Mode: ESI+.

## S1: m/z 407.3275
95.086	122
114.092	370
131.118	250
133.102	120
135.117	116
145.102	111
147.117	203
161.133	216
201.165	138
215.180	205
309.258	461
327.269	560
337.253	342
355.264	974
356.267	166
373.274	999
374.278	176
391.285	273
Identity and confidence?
Fragments with one fitting formula: 161.133 C12H17+, 147.117 C11H15+, 145.102 C11H13+, 135.117 C10H15+, 133.102 C10H13+, 131.118 C6H15N2O+, 114.092 C6H12NO+, 95.086 C7H11+. Ranked ion formulas (unconfirmed): C24H43N2O3+, score 0.16. RT 4.5 min.

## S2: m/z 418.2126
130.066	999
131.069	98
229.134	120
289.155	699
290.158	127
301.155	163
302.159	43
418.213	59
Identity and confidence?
Likely formula C25H27N3O3 ([M+H]+, ion C25H28N3O3+). RT 4.5 min.

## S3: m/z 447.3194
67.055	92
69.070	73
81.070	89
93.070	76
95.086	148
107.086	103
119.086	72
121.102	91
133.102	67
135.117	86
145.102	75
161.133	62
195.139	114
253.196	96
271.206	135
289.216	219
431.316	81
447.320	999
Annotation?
Fragments with one fitting formula: 145.102 C11H13+, 135.117 C10H15+, 121.102 C9H13+, 107.086 C8H11+, 95.086 C7H11+, 93.070 C7H9+, 81.070 C6H9+, 67.055 C5H7+. Ranked ion formulas (unconfirmed): C21H43N4O6+, score 0.09. RT 4.5 min.

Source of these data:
Species: Homo sapiens
Mass spectrometer: Q Exactive
Sample: treatment: omnivore diet; material: feces; material form: lyophilized; method: Q Exactive, C18 reverse phase, positive mode; extract: methanol-water (1:1)
Project: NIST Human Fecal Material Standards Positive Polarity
